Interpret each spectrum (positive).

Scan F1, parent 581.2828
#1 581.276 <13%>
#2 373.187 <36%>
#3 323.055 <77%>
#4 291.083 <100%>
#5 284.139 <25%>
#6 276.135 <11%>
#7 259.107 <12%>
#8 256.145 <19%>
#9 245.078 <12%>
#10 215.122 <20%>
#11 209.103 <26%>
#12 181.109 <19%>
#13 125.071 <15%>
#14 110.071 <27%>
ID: Ion formula probably C28H37N8O6+. Confidence 0.60. Eluted at 3.2 min.
Peak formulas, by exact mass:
- m/z 110.071 C5H8N3+
- m/z 125.071 C6H9N2O+
- m/z 181.109 C8H13N4O+
- m/z 209.103 C9H13N4O2+
- m/z 256.145 C15H18N3O+
- m/z 259.107 C14H15N2O3+
- m/z 276.135 C14H18N3O3+
- m/z 284.139 C16H18N3O2+
- m/z 291.083 C11H11N6O4+
- m/z 323.055 C18H11O6+

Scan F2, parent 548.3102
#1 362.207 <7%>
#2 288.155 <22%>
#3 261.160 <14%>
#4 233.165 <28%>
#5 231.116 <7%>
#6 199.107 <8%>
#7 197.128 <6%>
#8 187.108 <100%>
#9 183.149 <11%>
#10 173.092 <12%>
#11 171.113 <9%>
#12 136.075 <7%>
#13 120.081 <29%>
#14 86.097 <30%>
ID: Small ions: 171.113 C8H15N2O2+, 120.081 C8H10N+, 86.097 C5H12N+. Possible markers: 120.081 (phenylalanine immonium), 86.097 (leucine or isoleucine immonium). No confident formula. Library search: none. Eluted at 3.7 min.

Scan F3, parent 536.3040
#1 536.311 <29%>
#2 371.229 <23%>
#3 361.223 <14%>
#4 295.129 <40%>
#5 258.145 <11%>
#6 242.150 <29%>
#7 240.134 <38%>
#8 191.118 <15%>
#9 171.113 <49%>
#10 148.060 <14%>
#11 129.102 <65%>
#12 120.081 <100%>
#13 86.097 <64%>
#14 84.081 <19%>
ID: Small ions: 171.113 C8H15N2O2+, 129.102 C6H13N2O+, 120.081 C8H10N+, 86.097 C5H12N+, 84.081 C5H10N+. Possible markers: 120.081 (phenylalanine immonium), 86.097 (leucine or isoleucine immonium), 84.081 (lysine or pipecolate immonium). No confident formula. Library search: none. Eluted at 3.6 min.

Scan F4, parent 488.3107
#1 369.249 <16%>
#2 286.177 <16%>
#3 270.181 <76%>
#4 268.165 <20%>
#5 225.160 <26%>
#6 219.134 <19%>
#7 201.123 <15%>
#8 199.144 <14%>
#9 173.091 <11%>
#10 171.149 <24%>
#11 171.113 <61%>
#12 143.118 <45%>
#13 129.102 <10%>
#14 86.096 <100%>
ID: Small ions: 173.091 C7H13N2O3+, 171.149 C9H19N2O+, 171.113 C8H15N2O2+, 143.118 C7H15N2O+, 86.096 C5H12N+. Possible markers: 86.096 (leucine or isoleucine immonium). No confident formula. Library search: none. Eluted at 3.5 min.

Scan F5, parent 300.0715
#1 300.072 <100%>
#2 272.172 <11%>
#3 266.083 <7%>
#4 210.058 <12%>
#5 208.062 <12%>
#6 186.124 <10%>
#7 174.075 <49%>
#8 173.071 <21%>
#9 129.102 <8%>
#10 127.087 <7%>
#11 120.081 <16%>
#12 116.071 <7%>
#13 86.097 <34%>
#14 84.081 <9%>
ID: Neutral losses: H2S to 266.083. Small ions: 116.071 C5H10NO2+, 86.097 C5H12N+, 84.081 C5H10N+. Possible markers: 86.097 (leucine or isoleucine immonium), 84.081 (lysine or pipecolate immonium). No confident formula. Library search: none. Eluted at 3.3 min.

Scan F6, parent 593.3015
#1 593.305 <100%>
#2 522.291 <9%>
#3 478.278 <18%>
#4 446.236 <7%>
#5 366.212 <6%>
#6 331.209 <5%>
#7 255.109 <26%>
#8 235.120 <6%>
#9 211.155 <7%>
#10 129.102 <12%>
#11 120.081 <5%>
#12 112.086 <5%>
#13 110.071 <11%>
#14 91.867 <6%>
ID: Small ions: 120.081 C8H10N+, 112.086 C5H10N3+, 110.071 C5H8N3+. Possible markers: 120.081 (phenylalanine immonium), 110.071 (histidine immonium). No confident formula. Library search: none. Eluted at 3.2 min.

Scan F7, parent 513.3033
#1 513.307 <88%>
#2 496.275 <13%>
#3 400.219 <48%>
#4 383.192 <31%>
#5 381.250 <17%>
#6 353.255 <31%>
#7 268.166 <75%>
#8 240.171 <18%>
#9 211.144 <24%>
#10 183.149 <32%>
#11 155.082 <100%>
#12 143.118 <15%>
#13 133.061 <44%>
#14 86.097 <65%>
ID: Tentative formulas, best first: C23H41N6O7+ (score 0.62, explains 100%); C22H45N2O11+ (score 0.33, explains 94%). The first would be C23H40N6O7 as [M+H]+. If C23H41N6O7+: fragment formulas: 496.275 C23H38N5O7+, 400.219 C17H30N5O6+, 383.192 C17H27N4O6+, 381.250 C19H33N4O4+, 268.166 C13H22N3O3+, 240.171 C12H22N3O2+, 211.144 C11H19N2O2+, 183.149 C10H19N2O+, 155.082 C7H11N2O2+, 143.118 C7H15N2O+, 133.061 C4H9N2O3+, 86.097 C5H12N+. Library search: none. Eluted at 3.7 min.

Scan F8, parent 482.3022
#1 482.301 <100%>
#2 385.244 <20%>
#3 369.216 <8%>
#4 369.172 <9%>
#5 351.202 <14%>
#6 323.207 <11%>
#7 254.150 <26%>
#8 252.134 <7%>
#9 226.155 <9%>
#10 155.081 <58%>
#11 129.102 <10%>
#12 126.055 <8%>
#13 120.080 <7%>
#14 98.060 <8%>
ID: Small ions: 155.081 C7H11N2O2+, 120.080 C8H10N+, 98.060 C5H8NO+. No confident formula. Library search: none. Eluted at 3.6 min.

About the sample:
Source: Escherichia coli
Instrument: Q Exactive
Preparation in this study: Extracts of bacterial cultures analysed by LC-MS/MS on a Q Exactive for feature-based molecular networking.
Sample: strain: Nissle
Dataset: LC-MS viewer Example Data E. coli Nissel
